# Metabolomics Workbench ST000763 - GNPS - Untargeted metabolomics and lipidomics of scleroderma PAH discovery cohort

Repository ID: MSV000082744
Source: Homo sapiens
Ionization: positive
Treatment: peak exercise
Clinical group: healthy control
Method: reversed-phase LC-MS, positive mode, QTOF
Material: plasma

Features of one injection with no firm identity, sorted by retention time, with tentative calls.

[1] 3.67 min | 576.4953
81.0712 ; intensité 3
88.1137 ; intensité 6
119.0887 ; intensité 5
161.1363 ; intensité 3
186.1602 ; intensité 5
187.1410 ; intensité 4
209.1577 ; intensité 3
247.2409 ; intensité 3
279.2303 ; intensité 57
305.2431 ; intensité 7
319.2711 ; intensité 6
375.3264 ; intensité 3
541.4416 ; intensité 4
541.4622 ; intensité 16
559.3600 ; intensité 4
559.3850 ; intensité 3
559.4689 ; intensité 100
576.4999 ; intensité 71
Ion formula probably C36H66NO4+. This scan alone may not settle the call.

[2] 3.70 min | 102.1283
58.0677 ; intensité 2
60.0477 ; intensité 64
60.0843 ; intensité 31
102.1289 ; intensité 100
Ion formula probably C6H16N+.

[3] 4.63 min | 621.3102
159.0806 ; intensité 2 = C11H11O+
213.1633 ; intensité 2 = C16H21+
215.1433 ; intensité 6 = C15H19O+
223.0514 ; intensité 11 = C11H12O3P+
241.0625 ; intensité 3 = C11H14O4P+
241.1958 ; intensité 2 = C18H25+
243.1744 ; intensité 3 = C17H23O+
271.2058 ; intensité 13 = C19H27O+
279.1144 ; intensité 15 = C15H20O3P+
297.1253 ; intensité 3 = C15H22O4P+
335.1769 ; intensité 19 = C19H28O3P+
397.0599 ; intensité 6 = C17H19O7P2+
433.1539 ; intensité 7 = C19H31O7P2+
453.1216 ; intensité 21 = C21H27O7P2+
509.1830 ; intensité 48
565.2457 ; intensité 40 = C29H43O7P2+
619.3264 ; intensité 2
621.3073 ; intensité 100 = C33H51O7P2+ (precursor)
Ion C33H51O7P2+, likely [M+H]+ of C33H50O7P2; structure open. Class: Benzene and substituted derivatives. Confidence 0.96.
Ranked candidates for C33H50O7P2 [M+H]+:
- CC(C)(C)c1ccc(OP2OCC3(CO2)COP(=O)(Oc2ccc(C(C)(C)C)cc2C(C)(C)C)OC3)c(C(C)(C)C)c1 0.30
- CC(C)(C)c1ccc(OP2(=O)OCC3(CO2)COP(=O)(c2ccc(C(C)(C)C)cc2C(C)(C)C)OC3)c(C(C)(C)C)c1 (in silico) 0.04
- other 0.66

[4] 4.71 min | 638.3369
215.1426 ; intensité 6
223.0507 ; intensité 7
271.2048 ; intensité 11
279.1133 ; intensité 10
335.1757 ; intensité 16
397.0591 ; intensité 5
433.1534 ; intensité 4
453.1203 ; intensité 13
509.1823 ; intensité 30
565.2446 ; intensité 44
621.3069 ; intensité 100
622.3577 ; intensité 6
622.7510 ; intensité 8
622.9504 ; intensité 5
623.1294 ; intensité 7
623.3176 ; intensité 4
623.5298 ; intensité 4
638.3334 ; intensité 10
Ion formula probably C33H54NO7P2+. This ion alone may not settle the call.

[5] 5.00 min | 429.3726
137.0977 ; intensité 4
163.0765 ; intensité 2
165.0907 ; intensité 100 = C10H13O2+
179.1093 ; intensité 3
205.1236 ; intensité 7 = C13H17O2+
383.3352 ; intensité 3
429.3742 ; intensité 46 = C29H49O2+ (precursor)
Ion C29H49O2+, likely [M+H]+ of C29H48O2; structure open. Class: Prenol lipids. Confidence 0.84.
Ranked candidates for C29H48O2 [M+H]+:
- Cc1c(C)c2c(c(C)c1O)CCC(C)(C=CCC(C)CCCC(C)CCCC(C)C)O2 0.19
- Cc1c(C)c2c(c(C)c1O)CCC(C)(CCCC(C)CCCC(C)CCC1CC1C)O2 0.05
- C=C(C)C(CCC(C)CCCC(C)C)CCC1(C)CCc2c(C)c(O)c(C)c(C)c2O1 0.04
- CCCCCCCCCCCCCC=CCC1(C)CCc2c(C)c(O)c(C)c(C)c2O1 0.03
- other 0.69

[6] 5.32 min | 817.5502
163.1121 ; intensité 1
179.1068 ; intensité 1
217.1584 ; intensité 6 = C15H21O+
219.1745 ; intensité 42 = C15H23O+
260.1651 ; intensité 3 = C16H22NO2+
346.1766 ; intensité 8 = C18H24N3O4+
564.3437 ; intensité 33 = C33H46N3O5+
576.2700 ; intensité 3 = C32H38N3O7+
632.3329 ; intensité 13 = C36H46N3O7+
688.3952 ; intensité 16 = C40H54N3O7+
744.4579 ; intensité 10 = C44H62N3O7+
758.4246 ; intensité 2
772.5285 ; intensité 1
782.5117 ; intensité 15 = C48H68N3O6+
800.5215 ; intensité 1
817.5460 ; intensité 100 = C48H73N4O7+ (precursor)
Ion C48H73N4O7+, likely [M+NH4]+ of C48H69N3O7; structure open. Class: Benzene and substituted derivatives. Confidence 0.74.
Ranked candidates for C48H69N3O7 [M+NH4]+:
- CC(C)(C)c1cc(Cn2c(=O)n(Cc3cc(C(C)(C)C)c(O)c(C(C)(C)C)c3)c(=O)n(C(O)c3cc(C(C)(C)C)c(O)c(C(C)(C)C)c3)c2=O)cc(C(C)(C)C)c1O (in silico) 0.12
- CC(C)(C)c1cc(Cn2c(=O)n(Cc3cc(C(C)(C)C)c(O)c(C(C)(C)C)c3)c(=O)n(Cc3cc(C(C)(C)C)c(O)c(C(C)(C)CO)c3)c2=O)cc(C(C)(C)C)c1O (in silico) 0.04
- other 0.84

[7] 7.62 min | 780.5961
294.3138 ; intensité 1
307.3002 ; intensité 2 = C21H39O+
389.3038 ; intensité 31 = C25H41O3+
392.2908 ; intensité 16 = C20H43NO4P+
512.3080 ; intensité 2
639.5722 ; intensité 11 = C43H75O3+
762.5754 ; intensité 1
778.1069 ; intensité 1
780.5853 ; intensité 100 = C45H83NO7P+ (precursor)
Probably PE O-40:5, C45H82NO7P, as [M+H]+. Confidence 0.75.

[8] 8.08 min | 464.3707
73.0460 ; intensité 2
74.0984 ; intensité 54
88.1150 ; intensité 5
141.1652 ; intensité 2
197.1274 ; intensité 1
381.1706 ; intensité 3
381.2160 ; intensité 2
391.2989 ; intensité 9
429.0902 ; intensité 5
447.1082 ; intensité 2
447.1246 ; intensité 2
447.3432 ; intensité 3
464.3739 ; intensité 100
Ion formula probably C28H50NO4+. This scan alone may not settle the call.

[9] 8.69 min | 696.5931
161.1309 ; intensité 2
243.2086 ; intensité 2
293.2094 ; intensité 13
311.2194 ; intensité 12
369.3503 ; intensité 100 = C27H45+
581.5425 ; intensité 5
679.5612 ; intensité 17
696.5875 ; intensité 28 = C45H78NO4+ (precursor)
Ion formula probably C45H78NO4+. This ion alone may not settle the call. Confidence 0.69.

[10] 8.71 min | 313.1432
88.1129 ; intensité 10
91.0548 ; intensité 91 = C7H7+
102.1306 ; intensité 2
121.0299 ; intensité 2
149.0234 ; intensité 100 = C8H5O3+
205.0880 ; intensité 28
212.1310 ; intensité 6
239.0691 ; intensité 12
269.0241 ; intensité 3
295.2224 ; intensité 7
296.2289 ; intensité 3
313.1441 ; intensité 53 = C19H21O4+ (precursor)
Likely Benzyl butyl phthalate, CCCCOC(=O)c1ccccc1C(=O)OCc1ccccc1 or a close isomer (C19H20O4, [M+H]+). Class: Benzene and substituted derivatives. This scan alone may not settle the call. Confidence 0.80.
Ranked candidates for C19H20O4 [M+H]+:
- Benzyl butyl phthalate, CCCCOC(=O)c1ccccc1C(=O)OCc1ccccc1 0.80
- other 0.20

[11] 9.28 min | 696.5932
161.1316 ; intensité 1
175.1479 ; intensité 1
243.2107 ; intensité 1
245.2320 ; intensité 1
275.2020 ; intensité 1
293.2141 ; intensité 3
311.2229 ; intensité 4 = C18H31O4+
313.2779 ; intensité 1
339.2834 ; intensité 1
339.2997 ; intensité 1
369.3519 ; intensité 36 = C27H45+
397.3741 ; intensité 2
425.3971 ; intensité 1
579.5369 ; intensité 1
581.5432 ; intensité 13
661.6111 ; intensité 7
679.5671 ; intensité 2 = C45H75O4+
696.5939 ; intensité 100 = C45H78NO4+ (precursor)
Ion C45H78NO4+, likely [M+NH4]+ of C45H74O4; structure open. Class: Steroids and steroid derivatives. Confidence 0.80.

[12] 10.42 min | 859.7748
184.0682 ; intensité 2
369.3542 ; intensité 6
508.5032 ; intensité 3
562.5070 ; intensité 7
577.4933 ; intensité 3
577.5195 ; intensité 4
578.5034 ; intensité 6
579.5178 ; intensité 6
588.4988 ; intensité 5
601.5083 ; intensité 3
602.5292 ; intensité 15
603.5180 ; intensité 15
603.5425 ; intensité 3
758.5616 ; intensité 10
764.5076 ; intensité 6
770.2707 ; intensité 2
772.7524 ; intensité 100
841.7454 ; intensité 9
Ion formula probably C55H103O6+.

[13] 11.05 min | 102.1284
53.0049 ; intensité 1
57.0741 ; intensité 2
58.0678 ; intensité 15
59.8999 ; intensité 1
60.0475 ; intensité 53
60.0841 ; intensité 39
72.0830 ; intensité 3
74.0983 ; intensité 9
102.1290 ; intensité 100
Ion formula probably C6H16N+. Some main peaks are unassigned, so the spectrum may be mixed.

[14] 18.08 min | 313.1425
65.0390 ; intensité 2
88.1115 ; intensité 5
91.0547 ; intensité 68 = C7H7+
149.0229 ; intensité 100 = C8H5O3+
183.0910 ; intensité 3
205.0848 ; intensité 33
212.1361 ; intensité 4
226.1582 ; intensité 2
239.0659 ; intensité 6
313.1442 ; intensité 51 = C19H21O4+ (precursor)
Likely Benzyl butyl phthalate, CCCCOC(=O)c1ccccc1C(=O)OCc1ccccc1 or a close isomer (C19H20O4, [M+H]+). Class: Benzene and substituted derivatives. This scan alone may not settle the call. Confidence 0.80.
Ranked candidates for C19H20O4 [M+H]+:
- Benzyl butyl phthalate, CCCCOC(=O)c1ccccc1C(=O)OCc1ccccc1 0.80
- other 0.20

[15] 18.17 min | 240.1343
84.0828 ; intensité 6
85.0406 ; intensité 24 = C3H5N2O+
98.9764 ; intensité 3
127.0864 ; intensité 55 = C6H11N2O+
139.0873 ; intensité 3 = C7H11N2O+
149.0239 ; intensité 3
153.1035 ; intensité 5
158.0147 ; intensité 4
180.9769 ; intensité 9
195.1258 ; intensité 4
198.0883 ; intensité 9 = C8H12N3O3+
198.1235 ; intensité 6 = C9H16N3O2+
198.1577 ; intensité 3
212.1403 ; intensité 3 = C10H18N3O2+
223.0972 ; intensité 3
223.1225 ; intensité 6
223.1537 ; intensité 3
240.1341 ; intensité 100 = C11H18N3O3+ (precursor)
Ion formula probably C11H18N3O3+. Confidence 0.59.

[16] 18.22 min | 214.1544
70.0673 ; intensité 3
84.0807 ; intensité 3
85.0410 ; intensité 19
88.1130 ; intensité 5 = C5H14N+
101.1080 ; intensité 3 = C5H13N2+
113.0346 ; intensité 35 = C4H5N2O2+
127.0402 ; intensité 4
127.0866 ; intensité 36 = C6H11N2O+
131.0816 ; intensité 5 = C5H11N2O2+
155.0804 ; intensité 32
172.1074 ; intensité 2
172.1449 ; intensité 6 = C8H18N3O+
172.9739 ; intensité 4
179.1062 ; intensité 2
196.1364 ; intensité 3
197.0952 ; intensité 4
197.1278 ; intensité 79 = C10H17N2O2+
214.1554 ; intensité 100 = C10H20N3O2+ (precursor)
Ion formula probably C10H20N3O2+. Confidence 0.74.
